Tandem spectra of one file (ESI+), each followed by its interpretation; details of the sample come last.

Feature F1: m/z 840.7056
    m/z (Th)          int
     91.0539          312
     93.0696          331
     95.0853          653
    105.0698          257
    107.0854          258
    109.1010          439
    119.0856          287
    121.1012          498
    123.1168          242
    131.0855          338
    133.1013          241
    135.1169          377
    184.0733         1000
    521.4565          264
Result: Fragments with one fitting formula: 135.1169 C10H15+, 133.1013 C10H13+, 131.0855 C10H11+, 123.1168 C9H15+, 121.1012 C9H13+, 119.0856 C9H11+, 109.1010 C8H13+, 107.0854 C8H11+, 105.0698 C8H9+, 95.0853 C7H11+, 93.0696 C7H9+, 91.0539 C7H7+. Commonly read as 91.0539 (benzyl or tropylium), though other structures fit. tR 4072 s.

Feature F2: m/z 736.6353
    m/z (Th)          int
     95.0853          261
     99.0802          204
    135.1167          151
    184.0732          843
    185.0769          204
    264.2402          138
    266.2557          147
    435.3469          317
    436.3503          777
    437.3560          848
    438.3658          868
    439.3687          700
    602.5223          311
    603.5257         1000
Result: Fragments with one fitting formula: 135.1167 C10H15+, 95.0853 C7H11+. tR 3919 s.

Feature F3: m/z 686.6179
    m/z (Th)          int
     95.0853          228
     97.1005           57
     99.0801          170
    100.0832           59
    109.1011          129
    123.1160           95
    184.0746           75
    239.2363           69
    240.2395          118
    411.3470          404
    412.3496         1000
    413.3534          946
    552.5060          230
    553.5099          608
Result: Tentative composition C41H82NO6+. The selected precursor is its M+2 isotope peak. tR 3974 s.

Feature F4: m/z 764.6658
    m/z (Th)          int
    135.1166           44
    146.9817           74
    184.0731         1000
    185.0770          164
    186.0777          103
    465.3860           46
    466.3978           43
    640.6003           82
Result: Tentatively the lipid SM 37:0;O2 (C42H87N2O6P, [M+NH4]+). tR 4001 s.
Fragment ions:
184.0731 C5H15NO4P+
135.1166 C10H15+

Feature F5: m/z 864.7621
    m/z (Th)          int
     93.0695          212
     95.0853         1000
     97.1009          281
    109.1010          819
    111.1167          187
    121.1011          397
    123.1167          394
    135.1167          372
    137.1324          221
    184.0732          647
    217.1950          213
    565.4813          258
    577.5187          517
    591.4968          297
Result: Fragments with one fitting formula: 137.1324 C10H17+, 135.1167 C10H15+, 123.1167 C9H15+, 121.1011 C9H13+, 111.1167 C8H15+, 109.1010 C8H13+, 97.1009 C7H13+, 95.0853 C7H11+, 93.0695 C7H9+. tR 4047 s.

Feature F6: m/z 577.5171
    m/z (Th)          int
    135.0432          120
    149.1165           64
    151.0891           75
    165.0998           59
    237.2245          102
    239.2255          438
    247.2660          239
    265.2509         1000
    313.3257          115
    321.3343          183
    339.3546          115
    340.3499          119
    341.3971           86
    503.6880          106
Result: Tentative composition C37H69O4+. tR 4036 s.

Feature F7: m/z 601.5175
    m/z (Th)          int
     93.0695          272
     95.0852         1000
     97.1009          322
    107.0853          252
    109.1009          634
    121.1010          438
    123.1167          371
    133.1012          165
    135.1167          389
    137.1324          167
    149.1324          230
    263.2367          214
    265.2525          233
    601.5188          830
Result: Likely formula C39H70O5 ([M+H-H2O]+, ion C39H69O4+). tR 3959 s.
Fragment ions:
601.5188 precursor
265.2525 C18H33O+
263.2367 C18H31O+
149.1324 C11H17+
137.1324 C10H17+
135.1167 C10H15+
133.1012 C10H13+
123.1167 C9H15+
121.1010 C9H13+
109.1009 C8H13+
107.0853 C8H11+
97.1009 C7H13+
95.0852 C7H11+
93.0695 C7H9+

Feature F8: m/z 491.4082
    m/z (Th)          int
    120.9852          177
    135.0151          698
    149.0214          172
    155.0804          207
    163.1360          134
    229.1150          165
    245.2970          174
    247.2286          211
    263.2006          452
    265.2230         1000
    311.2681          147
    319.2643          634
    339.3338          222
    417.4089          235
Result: Tentative composition C31H55O4+. Much of the strong signal is not assigned to this ion. tR 4065 s.

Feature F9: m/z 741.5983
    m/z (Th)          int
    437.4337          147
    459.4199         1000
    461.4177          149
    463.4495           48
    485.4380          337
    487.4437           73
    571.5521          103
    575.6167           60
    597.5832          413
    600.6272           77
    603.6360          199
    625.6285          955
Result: Likely formula C45H82O6 ([M+Na]+, ion C45H82NaO6+). Class: Glycerolipids. A better scan would help confirm this. tR 3988 s.
Fragment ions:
597.5832 C38H77O4+
461.4177 C27H57O5+
459.4199 C31H55O2+
437.4337 C29H57O2+

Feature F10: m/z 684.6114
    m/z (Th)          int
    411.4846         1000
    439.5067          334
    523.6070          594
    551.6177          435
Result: Tentative composition C41H82NO6+. tR 3965 s.

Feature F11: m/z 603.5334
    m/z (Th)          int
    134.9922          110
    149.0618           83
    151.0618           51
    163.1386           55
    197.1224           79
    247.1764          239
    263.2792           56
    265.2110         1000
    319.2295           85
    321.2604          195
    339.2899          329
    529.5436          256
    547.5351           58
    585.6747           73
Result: Tentative composition C39H71O4+. Much of the strong signal is not assigned to this ion. tR 4055 s.

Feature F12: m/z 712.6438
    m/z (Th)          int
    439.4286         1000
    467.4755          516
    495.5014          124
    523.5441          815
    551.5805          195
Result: Composition C43H86NO6+; not identified further. A better scan would help confirm this. Much of the strong signal is not assigned to this ion. tR 4039 s.

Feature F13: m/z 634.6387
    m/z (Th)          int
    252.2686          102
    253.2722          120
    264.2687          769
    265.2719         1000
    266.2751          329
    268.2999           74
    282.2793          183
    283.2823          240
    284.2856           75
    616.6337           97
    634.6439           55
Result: Composition C42H82NO2+; not identified further. The selected precursor is its M+2 isotope peak. tR 3931 s.

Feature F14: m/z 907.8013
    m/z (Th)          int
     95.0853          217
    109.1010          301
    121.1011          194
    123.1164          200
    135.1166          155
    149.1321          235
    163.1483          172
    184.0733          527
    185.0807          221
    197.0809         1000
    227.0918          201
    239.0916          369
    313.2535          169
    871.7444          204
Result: Fragments with one fitting formula: 163.1483 C12H19+, 149.1321 C11H17+, 135.1166 C10H15+, 123.1164 C9H15+, 121.1011 C9H13+, 109.1010 C8H13+, 95.0853 C7H11+. tR 4037 s.

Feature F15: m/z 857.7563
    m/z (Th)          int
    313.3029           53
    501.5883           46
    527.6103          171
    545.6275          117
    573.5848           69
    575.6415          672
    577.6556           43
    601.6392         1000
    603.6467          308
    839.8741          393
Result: Tentative composition C55H101O6+. A better scan would help confirm this. tR 4006 s.

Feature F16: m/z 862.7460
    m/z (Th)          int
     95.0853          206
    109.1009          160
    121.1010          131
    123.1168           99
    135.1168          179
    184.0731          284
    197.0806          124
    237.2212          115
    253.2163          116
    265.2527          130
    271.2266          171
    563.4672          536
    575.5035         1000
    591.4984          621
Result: Tentative composition C53H100NO7+. tR 3908 s.
Fragment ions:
591.4984 C37H67O5+
575.5035 C37H67O4+
563.4672 C35H63O5+
271.2266 C16H31O3+
265.2527 C18H33O+
253.2163 C16H29O2+
237.2212 C16H29O+
197.0806 C10H13O4+
184.0731 C9H12O4+•
135.1168 C10H15+
123.1168 C9H15+
121.1010 C9H13+
109.1009 C8H13+
95.0853 C7H11+

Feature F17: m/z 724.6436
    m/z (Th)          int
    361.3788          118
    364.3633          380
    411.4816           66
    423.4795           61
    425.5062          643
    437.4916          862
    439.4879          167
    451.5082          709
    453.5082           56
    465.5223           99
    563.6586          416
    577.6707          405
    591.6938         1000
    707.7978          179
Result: Composition C44H86NO6+; not identified further. A better scan would help confirm this. Much of the strong signal is not assigned to this ion. tR 4019 s.

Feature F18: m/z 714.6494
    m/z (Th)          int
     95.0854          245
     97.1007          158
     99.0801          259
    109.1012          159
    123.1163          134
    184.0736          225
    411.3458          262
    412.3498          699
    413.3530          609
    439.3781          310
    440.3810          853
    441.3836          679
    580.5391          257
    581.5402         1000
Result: Fragments with one fitting formula: 123.1163 C9H15+, 109.1012 C8H13+, 97.1007 C7H13+, 95.0854 C7H11+. tR 4061 s.

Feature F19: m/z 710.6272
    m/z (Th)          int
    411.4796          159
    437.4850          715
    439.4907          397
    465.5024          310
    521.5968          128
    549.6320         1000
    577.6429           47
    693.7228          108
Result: Composition C43H84NO6+; not identified further. A better scan would help confirm this. tR 3967 s.

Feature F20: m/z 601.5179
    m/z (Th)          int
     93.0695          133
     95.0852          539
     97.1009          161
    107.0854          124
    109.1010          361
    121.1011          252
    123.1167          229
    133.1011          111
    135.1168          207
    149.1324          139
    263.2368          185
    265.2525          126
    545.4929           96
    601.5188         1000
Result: Likely formula C39H70O5 ([M+H-H2O]+, ion C39H69O4+). tR 4024 s.
Fragment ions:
601.5188 precursor
545.4929 C36H65O3+ (loss of C3H4O)
265.2525 C18H33O+
263.2368 C18H31O+
149.1324 C11H17+
135.1168 C10H15+
133.1011 C10H13+
123.1167 C9H15+
121.1011 C9H13+
109.1010 C8H13+
107.0854 C8H11+
97.1009 C7H13+
95.0852 C7H11+
93.0695 C7H9+

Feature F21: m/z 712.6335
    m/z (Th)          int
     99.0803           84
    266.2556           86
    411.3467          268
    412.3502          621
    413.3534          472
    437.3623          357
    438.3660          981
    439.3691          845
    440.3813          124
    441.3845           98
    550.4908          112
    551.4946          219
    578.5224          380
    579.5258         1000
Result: Tentative composition C43H84NO6+. The selected precursor is its M+2 isotope peak. tR 3973 s.

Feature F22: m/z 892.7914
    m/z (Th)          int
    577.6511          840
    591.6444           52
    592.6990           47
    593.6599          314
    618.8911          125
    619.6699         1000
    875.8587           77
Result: Tentative composition C55H106NO7+. A better scan would help confirm this. tR 4045 s.
Fragment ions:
593.6599 C41H85O+
591.6444 C41H83O+

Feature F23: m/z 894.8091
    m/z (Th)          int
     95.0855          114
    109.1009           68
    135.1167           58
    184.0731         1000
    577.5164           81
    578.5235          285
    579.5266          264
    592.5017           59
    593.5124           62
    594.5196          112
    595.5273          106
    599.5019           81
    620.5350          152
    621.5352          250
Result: Fragments with one fitting formula: 135.1167 C10H15+, 109.1009 C8H13+, 95.0855 C7H11+. tR 4070 s.

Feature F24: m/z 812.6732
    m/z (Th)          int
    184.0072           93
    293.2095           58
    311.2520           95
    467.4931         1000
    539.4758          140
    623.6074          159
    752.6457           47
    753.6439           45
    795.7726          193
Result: Tentative composition C51H90NO6+. tR 4028 s.

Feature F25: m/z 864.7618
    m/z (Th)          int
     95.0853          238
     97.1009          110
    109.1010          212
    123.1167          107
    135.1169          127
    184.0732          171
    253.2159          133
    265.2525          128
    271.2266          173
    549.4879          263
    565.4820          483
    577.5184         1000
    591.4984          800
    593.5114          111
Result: Tentative composition C53H102NO7+. tR 3978 s.
Fragment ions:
593.5114 C37H69O5+
591.4984 C37H67O5+
577.5184 C37H69O4+
565.4820 C35H65O5+
549.4879 C35H65O4+
271.2266 C16H31O3+
265.2525 C18H33O+
253.2159 C16H29O2+
184.0732 C9H12O4+•
135.1169 C10H15+
123.1167 C9H15+
109.1010 C8H13+
97.1009 C7H13+
95.0853 C7H11+

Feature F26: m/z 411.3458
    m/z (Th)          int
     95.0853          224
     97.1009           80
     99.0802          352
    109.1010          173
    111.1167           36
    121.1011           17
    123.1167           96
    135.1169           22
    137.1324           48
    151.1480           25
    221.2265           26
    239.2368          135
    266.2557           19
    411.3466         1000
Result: Composition C25H47O4+; not identified further. Class: Glycerolipids. tR 3912 s.
Fragment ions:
411.3466 precursor
239.2368 C16H31O+
221.2265 C16H29+
151.1480 C11H19+
137.1324 C10H17+
135.1169 C10H15+
123.1167 C9H15+
121.1011 C9H13+
111.1167 C8H15+
109.1010 C8H13+
99.0802 C6H11O+
97.1009 C7H13+
95.0853 C7H11+

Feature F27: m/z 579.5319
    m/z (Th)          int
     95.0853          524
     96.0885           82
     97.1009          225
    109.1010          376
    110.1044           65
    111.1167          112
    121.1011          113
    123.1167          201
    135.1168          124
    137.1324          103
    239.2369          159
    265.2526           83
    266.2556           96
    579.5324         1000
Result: Tentative formulas, best first: C37H71O4+ (77% of fragment height). Assuming C37H71O4+: assigned ions: 265.2526 C18H33O+, 239.2369 C16H31O+, 137.1324 C10H17+, 135.1168 C10H15+, 123.1167 C9H15+, 121.1011 C9H13+, 111.1167 C8H15+, 109.1010 C8H13+, 97.1009 C7H13+, 95.0853 C7H11+. tR 4055 s.

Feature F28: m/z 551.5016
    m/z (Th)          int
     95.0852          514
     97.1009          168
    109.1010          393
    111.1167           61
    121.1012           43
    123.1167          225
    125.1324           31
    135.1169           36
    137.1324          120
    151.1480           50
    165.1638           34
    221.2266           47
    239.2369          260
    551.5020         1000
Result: Tentative composition C35H67O4+. A better scan would help confirm this. tR 4046 s.
Fragment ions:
551.5020 precursor
239.2369 C16H31O+
221.2266 C16H29+
165.1638 C12H21+
151.1480 C11H19+
137.1324 C10H17+
135.1169 C10H15+
125.1324 C9H17+
123.1167 C9H15+
121.1012 C9H13+
111.1167 C8H15+
109.1010 C8H13+
97.1009 C7H13+
95.0852 C7H11+

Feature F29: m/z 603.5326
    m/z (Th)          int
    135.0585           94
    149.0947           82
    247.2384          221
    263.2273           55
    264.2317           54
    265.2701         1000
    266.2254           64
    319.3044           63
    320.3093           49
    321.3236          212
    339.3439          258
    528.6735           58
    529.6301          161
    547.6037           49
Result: Tentative composition C39H71O4+. Much of the strong signal is not assigned to this ion. tR 3987 s.

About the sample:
Sample origin: Papio anubis
MS platform: LTQ Orbitrap Velos (Thermo Scientific)
Material: fetal cardiac tissue
Study: MetaboLights MTBLS426 - GNPS Sexual dimorphism in the fetal cardiac response to maternal nutrient restriction.
Tags: Papio anubis
